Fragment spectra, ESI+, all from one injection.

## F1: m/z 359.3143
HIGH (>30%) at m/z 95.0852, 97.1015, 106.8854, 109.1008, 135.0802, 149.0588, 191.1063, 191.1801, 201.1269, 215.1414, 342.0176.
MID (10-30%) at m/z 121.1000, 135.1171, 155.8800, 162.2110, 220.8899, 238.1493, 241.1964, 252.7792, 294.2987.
Tentative composition C21H43O4+. Elutes at 30.6 min.

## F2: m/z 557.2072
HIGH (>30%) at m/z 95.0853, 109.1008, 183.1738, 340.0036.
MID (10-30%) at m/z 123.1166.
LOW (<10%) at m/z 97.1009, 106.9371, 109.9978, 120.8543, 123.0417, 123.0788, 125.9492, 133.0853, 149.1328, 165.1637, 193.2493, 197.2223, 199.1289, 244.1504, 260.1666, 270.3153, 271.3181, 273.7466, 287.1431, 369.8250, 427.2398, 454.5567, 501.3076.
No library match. No formula scored well. Small ions: 165.1637 C12H21+, 123.1166 C9H15+, 109.1008 C8H13+, 97.1009 C7H13+, 95.0853 C7H11+. Elutes at 31.5 min.

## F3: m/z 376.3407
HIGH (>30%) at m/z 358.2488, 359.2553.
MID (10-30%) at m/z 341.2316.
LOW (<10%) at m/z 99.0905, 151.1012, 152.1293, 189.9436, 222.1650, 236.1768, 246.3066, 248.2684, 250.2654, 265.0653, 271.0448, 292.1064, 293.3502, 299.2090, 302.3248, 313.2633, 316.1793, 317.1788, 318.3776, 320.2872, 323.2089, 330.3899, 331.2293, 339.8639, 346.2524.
Tentative composition C21H46NO4+. This ion alone may not settle the call. Some main peaks are unassigned, so the spectrum may be mixed. Elutes at 30.6 min.

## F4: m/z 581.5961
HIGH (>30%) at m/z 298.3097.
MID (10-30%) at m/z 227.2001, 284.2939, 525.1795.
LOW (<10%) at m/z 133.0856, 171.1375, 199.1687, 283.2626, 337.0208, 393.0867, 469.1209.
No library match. Tentative formulas, best first: C37H77N2O2+ (score 0.45, explains 63%). Elutes at 30.6 min.

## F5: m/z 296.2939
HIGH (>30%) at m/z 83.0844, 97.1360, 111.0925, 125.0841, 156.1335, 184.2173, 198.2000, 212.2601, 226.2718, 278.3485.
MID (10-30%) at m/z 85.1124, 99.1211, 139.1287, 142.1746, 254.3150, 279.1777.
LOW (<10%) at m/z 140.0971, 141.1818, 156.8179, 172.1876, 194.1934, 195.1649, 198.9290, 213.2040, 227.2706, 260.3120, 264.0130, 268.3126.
Tentative composition C19H38NO+. This scan alone may not settle the call. Some main peaks are unassigned, so the spectrum may be mixed. Elutes at 30.0 min.

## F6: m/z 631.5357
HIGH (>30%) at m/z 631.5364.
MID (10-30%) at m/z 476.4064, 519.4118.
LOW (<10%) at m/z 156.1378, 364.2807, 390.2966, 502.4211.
Reads as inorganic or metal-containing ion. This scan alone may not settle the call. Estimated probability 0.59. Elutes at 31.2 min.

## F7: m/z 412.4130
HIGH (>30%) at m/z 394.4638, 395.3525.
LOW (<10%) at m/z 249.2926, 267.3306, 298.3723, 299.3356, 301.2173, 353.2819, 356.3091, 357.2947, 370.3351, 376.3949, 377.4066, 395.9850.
Tentative composition C26H54NO2+. Some main peaks are unassigned, so the spectrum may be mixed. Elutes at 29.5 min.

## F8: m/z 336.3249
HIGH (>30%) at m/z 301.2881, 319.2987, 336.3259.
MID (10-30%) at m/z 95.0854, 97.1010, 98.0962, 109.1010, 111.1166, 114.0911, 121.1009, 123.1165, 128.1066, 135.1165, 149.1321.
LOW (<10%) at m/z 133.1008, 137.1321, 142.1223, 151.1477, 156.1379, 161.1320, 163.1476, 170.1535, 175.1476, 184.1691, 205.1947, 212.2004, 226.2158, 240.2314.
A weak lead: FA 22:2 amide, C22H41NO, [M+H]+. Estimated probability 0.81. Elutes at 31.7 min.
Peaks: 95.0854: C7H11+; 97.1010: C7H13+; 98.0962: C6H12N+; 109.1010: C8H13+; 111.1166: C8H15+; 114.0911: C6H12NO+; 121.1009: C9H13+; 123.1165: C9H15+; 128.1066: C7H14NO+; 133.1008: C10H13+; 135.1165: C10H15+; 137.1321: C10H17+; 142.1223: C8H16NO+; 149.1321: C11H17+; 151.1477: C11H19+; 156.1379: C9H18NO+; 161.1320: C12H17+; 163.1476: C12H19+; 170.1535: C10H20NO+; 175.1476: C13H19+; 184.1691: C11H22NO+; 205.1947: C15H25+; 212.2004: C13H26NO+; 226.2158: C14H28NO+; 240.2314: C15H30NO+ (loss of C7H12); 301.2881: C22H37+ (loss of H2O + NH3); 319.2987: C22H39O+ (loss of NH3); 336.3259: C22H42NO+ precursor

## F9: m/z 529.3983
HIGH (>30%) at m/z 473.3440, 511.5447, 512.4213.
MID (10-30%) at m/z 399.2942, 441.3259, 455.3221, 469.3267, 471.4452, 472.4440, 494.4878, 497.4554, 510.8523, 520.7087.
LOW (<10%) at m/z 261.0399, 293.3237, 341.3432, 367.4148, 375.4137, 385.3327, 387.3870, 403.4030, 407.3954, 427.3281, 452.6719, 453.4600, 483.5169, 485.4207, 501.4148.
Ion formula C32H53N2O4+; adduct and structure open. This ion alone may not settle the call. Some main peaks are unassigned, so the spectrum may be mixed. Elutes at 30.3 min.

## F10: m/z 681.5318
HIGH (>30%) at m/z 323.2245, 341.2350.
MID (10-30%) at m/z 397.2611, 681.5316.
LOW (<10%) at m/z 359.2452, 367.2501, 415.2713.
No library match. Tentative formulas, best first: C37H79O6P2+ (score 0.59, explains 100%). The first would be C37H78O6P2 as [M+H]+. If C37H79O6P2+: fragment formulas: 397.2611 C19H43O4P2+, 341.2350 C16H39O3P2+. Elutes at 30.9 min.

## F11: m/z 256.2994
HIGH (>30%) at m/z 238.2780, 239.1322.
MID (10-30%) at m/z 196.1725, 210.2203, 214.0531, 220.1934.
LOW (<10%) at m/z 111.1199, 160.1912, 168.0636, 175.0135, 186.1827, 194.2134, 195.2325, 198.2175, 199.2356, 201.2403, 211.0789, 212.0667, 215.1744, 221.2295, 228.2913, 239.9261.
Tentative composition C17H38N+. Some main peaks are unassigned, so the spectrum may be mixed. Elutes at 30.3 min.

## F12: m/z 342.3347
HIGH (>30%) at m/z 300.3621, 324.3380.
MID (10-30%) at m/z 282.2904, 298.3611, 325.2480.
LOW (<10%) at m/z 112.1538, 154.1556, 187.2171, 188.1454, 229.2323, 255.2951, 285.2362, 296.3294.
Tentative composition C21H44NO2+. Some main peaks are unassigned, so the spectrum may be mixed. Elutes at 29.9 min.

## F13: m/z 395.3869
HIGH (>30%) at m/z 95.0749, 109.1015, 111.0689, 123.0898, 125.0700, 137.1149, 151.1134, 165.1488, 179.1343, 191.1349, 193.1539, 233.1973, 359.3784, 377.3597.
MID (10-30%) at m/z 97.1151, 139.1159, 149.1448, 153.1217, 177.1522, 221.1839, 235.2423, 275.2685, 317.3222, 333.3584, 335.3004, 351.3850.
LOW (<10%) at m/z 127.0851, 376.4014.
Ion formula C26H51O2+; adduct and structure open. This scan alone may not settle the call. Some main peaks are unassigned, so the spectrum may be mixed. Elutes at 29.3 min.

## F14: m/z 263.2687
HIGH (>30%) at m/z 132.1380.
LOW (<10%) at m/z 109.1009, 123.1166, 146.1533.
Tentative composition C14H35N2O2+. Estimated probability 0.74. Elutes at 30.4 min.
Peaks: 132.1380: C7H18NO+

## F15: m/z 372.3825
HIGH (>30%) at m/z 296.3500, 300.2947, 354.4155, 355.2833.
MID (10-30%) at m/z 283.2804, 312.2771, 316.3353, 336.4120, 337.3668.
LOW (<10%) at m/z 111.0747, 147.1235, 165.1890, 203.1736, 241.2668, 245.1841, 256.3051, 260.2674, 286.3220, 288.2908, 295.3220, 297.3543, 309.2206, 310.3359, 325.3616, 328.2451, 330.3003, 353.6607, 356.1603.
Tentative composition C23H50NO2+. This scan alone may not settle the call. Elutes at 29.8 min.

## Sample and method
Source: Homo sapiens
MS platform: LTQ Orbitrap Velos
Preparation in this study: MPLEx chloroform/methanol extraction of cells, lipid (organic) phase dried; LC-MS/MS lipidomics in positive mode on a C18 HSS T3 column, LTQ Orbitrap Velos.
Run details: method: lipidomics LC-MS/MS, HSST3 column, positive mode; treatment: mock infection (control); time: 24 h; material: primary lung fibroblasts
Project: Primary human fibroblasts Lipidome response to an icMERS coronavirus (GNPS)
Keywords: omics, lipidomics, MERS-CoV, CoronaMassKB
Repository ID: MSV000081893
